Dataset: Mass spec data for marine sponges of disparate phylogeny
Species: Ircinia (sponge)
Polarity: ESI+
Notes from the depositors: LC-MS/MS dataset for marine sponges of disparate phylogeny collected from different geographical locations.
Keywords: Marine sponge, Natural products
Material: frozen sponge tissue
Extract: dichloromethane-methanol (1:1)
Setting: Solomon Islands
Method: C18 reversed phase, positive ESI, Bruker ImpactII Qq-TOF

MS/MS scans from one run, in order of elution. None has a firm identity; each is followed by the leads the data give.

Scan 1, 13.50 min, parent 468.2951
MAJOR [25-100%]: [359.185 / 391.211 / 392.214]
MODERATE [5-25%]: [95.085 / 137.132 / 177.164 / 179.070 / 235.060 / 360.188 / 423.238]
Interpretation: Precursor loses C2H7N to 423.238. Low-mass fragments fit 95.085 C7H11+. No confident formula. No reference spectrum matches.

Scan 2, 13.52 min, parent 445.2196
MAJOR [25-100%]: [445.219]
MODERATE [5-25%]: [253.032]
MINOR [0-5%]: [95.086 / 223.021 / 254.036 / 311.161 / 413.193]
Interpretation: Precursor loses CH4O to 413.193. Likely formula C23H34O7 ([M+Na]+, ion C23H34NaO7+). Estimated probability 0.73.

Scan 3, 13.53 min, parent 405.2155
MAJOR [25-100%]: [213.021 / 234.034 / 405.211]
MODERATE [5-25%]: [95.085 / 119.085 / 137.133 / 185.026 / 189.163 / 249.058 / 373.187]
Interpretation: Low-mass fragments fit 119.085 C9H11+, 95.085 C7H11+. No confident formula. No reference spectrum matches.

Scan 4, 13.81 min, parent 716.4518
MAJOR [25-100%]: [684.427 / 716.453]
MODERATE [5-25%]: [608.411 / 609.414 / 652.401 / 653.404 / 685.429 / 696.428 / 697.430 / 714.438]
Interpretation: Precursor loses CH4O to 684.427. Tentative formulas, best first: C44H62NO7+ 0.11. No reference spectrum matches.

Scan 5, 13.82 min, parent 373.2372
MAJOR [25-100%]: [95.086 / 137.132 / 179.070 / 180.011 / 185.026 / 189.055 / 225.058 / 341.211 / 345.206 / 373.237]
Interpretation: Precursor loses C2H4 to 345.206, CH4O to 341.211. Likely formula C23H32O4 ([M+H]+, ion C23H33O4+). Estimated probability 0.77.

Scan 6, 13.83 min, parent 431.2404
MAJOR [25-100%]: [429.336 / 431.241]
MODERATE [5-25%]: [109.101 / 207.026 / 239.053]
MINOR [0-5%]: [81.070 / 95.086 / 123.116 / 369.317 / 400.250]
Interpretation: Low-mass fragments fit 123.116 C9H15+, 109.101 C8H13+, 95.086 C7H11+, 81.070 C6H9+. No confident formula. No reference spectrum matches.

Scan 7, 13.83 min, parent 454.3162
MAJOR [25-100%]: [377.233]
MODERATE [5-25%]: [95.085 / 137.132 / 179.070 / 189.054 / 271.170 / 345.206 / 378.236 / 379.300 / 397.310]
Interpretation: Ion formula probably C25H44NO6+. Estimated probability 0.65.

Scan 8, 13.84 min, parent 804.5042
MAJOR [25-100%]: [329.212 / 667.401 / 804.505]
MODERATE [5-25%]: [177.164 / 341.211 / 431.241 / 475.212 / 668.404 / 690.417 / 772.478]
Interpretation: Precursor loses CH4O to 772.478. No confident formula. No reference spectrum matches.

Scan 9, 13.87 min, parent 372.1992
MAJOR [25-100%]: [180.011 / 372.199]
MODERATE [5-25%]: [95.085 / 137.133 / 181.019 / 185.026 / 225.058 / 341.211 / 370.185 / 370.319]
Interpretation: Low-mass fragments fit 95.085 C7H11+. No confident formula. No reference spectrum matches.

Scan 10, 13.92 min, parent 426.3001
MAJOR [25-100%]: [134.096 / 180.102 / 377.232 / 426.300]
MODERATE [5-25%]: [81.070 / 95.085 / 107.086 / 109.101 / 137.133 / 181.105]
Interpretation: Likely formula C27H39NO3 ([M+H]+, ion C27H40NO3+). Estimated probability 0.87.
Chance of each structure for C27H39NO3 [M+H]+: Spongidepsin, C#CCCCC1CC(C)CCC(C)CC(C)C(=O)N(C)C(Cc2ccccc2)C(=O)O1 (44%); something else (56%)

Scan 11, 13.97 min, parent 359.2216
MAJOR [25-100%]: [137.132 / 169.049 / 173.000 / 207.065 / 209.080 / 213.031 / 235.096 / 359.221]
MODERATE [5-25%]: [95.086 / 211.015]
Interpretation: Likely formula C22H30O4 ([M+H]+, ion C22H31O4+). Estimated probability 0.87.

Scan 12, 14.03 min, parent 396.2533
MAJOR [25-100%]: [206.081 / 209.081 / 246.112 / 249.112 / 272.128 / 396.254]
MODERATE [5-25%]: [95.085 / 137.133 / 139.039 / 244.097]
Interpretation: Likely formula C25H33NO3 ([M+H]+, ion C25H34NO3+). Estimated probability 0.82.

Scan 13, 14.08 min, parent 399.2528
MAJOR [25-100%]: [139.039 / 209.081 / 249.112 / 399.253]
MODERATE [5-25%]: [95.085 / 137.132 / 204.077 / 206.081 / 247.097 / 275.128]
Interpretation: Ion formula probably C25H35O4+. Estimated probability 0.65.

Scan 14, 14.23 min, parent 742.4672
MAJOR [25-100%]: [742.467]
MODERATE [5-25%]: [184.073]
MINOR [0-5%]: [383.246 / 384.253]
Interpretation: Ion formula probably C39H69NO10P+. Estimated probability 0.56.

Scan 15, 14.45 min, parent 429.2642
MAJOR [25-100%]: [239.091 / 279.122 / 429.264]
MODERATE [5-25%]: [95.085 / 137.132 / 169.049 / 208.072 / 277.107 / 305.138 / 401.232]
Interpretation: Precursor loses C2H4 to 401.232. Low-mass fragments fit 95.085 C7H11+. Tentative formulas, best first: C26H37O5+ 0.63. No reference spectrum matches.

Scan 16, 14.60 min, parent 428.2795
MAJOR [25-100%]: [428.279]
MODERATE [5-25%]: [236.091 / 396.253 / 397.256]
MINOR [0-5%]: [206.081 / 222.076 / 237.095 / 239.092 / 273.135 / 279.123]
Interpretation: Precursor loses CH4O to 396.253. Tentative formulas, best first: C26H38NO4+ 0.20. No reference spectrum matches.

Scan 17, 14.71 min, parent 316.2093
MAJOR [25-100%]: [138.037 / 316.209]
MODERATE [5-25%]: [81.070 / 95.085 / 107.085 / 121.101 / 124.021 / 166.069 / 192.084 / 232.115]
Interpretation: Ion formula probably C20H30NS+. Estimated probability 0.51.

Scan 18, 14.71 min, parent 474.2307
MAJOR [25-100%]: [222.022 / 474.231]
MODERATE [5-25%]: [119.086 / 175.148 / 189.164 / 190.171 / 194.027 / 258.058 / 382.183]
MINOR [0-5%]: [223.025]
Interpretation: Low-mass fragments fit 119.086 C9H11+. Tentative formulas, best first: C26H36NO5S+ 0.34; C20H37NNaO10+ 0.13. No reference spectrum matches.

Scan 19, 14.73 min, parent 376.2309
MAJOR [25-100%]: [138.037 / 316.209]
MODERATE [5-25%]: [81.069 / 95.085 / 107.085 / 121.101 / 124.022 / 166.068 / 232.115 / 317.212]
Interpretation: Precursor loses C2H4O2 to 316.209. Likely formula C22H33NO2S ([M+H]+, ion C22H34NO2S+). Estimated probability 0.73.

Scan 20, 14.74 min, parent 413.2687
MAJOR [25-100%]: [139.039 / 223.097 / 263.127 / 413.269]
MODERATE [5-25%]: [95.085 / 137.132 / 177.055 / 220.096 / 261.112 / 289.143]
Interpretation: Ion formula probably C26H37O4+. Estimated probability 0.77.

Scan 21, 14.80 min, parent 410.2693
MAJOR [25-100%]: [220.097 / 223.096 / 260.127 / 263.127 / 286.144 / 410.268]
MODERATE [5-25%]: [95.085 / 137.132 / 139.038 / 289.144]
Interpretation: Low-mass fragments fit 95.085 C7H11+. No confident formula. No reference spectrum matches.

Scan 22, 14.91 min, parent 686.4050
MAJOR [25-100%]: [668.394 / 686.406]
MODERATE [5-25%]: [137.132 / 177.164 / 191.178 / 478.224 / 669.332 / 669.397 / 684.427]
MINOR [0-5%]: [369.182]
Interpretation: Precursor loses H2O to 668.394. Tentative formulas, best first: C42H56NO7+ 0.78; C40H57NNaO7+ 0.16. The first would be C42H55NO7 as [M+H]+. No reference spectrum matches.

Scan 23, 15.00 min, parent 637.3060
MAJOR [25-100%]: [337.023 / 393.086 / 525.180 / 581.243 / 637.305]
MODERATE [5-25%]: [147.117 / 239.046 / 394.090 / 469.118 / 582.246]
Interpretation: Precursor loses C4H8 to 581.243. Ion formula probably C33H51O8P2+. Estimated probability 0.58.

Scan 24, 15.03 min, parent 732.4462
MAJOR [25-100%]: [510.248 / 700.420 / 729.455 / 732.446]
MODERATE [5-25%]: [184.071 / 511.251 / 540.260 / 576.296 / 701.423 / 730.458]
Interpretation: Precursor loses CH4O to 700.420. No confident formula. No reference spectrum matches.

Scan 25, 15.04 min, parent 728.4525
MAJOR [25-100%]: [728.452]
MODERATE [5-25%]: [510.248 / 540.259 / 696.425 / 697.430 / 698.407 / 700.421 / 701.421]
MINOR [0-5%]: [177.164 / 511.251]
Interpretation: Precursor loses C2H4 to 700.421, CH4O to 696.425. No confident formula. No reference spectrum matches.

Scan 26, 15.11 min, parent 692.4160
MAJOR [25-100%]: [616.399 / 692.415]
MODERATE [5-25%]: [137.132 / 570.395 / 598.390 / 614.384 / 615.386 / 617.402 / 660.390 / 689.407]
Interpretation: Precursor loses CH4O to 660.390. No confident formula. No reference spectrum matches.

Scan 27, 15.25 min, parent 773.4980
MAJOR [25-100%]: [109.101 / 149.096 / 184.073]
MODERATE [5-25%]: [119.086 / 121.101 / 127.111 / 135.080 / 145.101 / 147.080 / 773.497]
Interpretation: Low-mass fragments fit 145.101 C11H13+, 121.101 C9H13+, 119.086 C9H11+, 109.101 C8H13+. No confident formula. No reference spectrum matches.

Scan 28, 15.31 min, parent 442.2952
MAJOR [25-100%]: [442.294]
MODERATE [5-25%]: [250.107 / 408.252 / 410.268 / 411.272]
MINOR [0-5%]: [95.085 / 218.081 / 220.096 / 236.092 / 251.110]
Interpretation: Precursor loses CH4O to 410.268. Low-mass fragments fit 95.085 C7H11+. No confident formula. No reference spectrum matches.

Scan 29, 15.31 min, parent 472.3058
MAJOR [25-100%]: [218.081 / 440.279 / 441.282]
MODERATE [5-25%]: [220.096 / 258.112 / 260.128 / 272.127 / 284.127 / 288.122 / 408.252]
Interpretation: Precursor loses CH4O to 440.279. Likely formula C28H41NO5 ([M+H]+, ion C28H42NO5+). Estimated probability 0.83.

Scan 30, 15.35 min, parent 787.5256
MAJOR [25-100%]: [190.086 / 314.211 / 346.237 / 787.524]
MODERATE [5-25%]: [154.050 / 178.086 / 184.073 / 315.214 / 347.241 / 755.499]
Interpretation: Precursor loses CH4O to 755.499. No confident formula. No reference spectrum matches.

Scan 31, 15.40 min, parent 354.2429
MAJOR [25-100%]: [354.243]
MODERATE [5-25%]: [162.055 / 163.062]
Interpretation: Likely formula C23H31NO2 ([M+H]+, ion C23H32NO2+). Estimated probability 0.99.
Chance of each structure for C23H31NO2 [M+H]+: CC1CCC2C(C)(C)CCCC23Oc2c(ccc4c2CNC4=O)CC13C (13%); CC1=CCCC2C1(C)CCC(C)C2(C)Cc1cc(O)cc2nc(C)oc12 (12%); something else (75%)

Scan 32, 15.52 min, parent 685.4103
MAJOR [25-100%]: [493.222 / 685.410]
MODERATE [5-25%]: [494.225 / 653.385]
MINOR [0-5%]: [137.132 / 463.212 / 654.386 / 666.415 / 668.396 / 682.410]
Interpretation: Precursor loses CH4O to 653.385. No confident formula. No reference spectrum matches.

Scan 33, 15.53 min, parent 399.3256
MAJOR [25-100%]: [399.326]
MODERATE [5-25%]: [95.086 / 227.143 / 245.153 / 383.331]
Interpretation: Likely formula C27H42O2 ([M+H]+, ion C27H43O2+). Estimated probability 0.72.
Chance of each structure: C=C1CCC2(C)C3=C(OC(=O)C2C1)C1CCC(C(C)CCCC(C)C)C1(C)CC3 as [M+H]+ (28%); CC(C)CCCC(C)C1CCC2C3=C(CCC21C)C1(C)CCC(O)CC1=CC3=O as [M+H]+ (12%); CC(C)CCCC(C)C1CCC2C3=C(CCC21C)C1(C)CCC2CC1(C2)C(=O)O3 as [M+H]+ (7%); 7-keto-25-hydroxycholesterol, CC(CCCC(C)(C)O)C1CCC2C3C(=O)C=C4CC(O)CCC4(C)C3CCC12C as [M+H-H2O]+ (6%); CC(C)CCCC(C)C1CCC2C3C(=O)C=C4C(=O)CCCC4(C)C3CCC12C as [M+H]+ (5%); something else (42%)

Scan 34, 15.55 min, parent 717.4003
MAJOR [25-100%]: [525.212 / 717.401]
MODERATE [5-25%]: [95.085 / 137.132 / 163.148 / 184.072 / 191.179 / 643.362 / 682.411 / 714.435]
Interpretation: Low-mass fragments fit 163.148 C12H19+, 95.085 C7H11+. No confident formula. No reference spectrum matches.
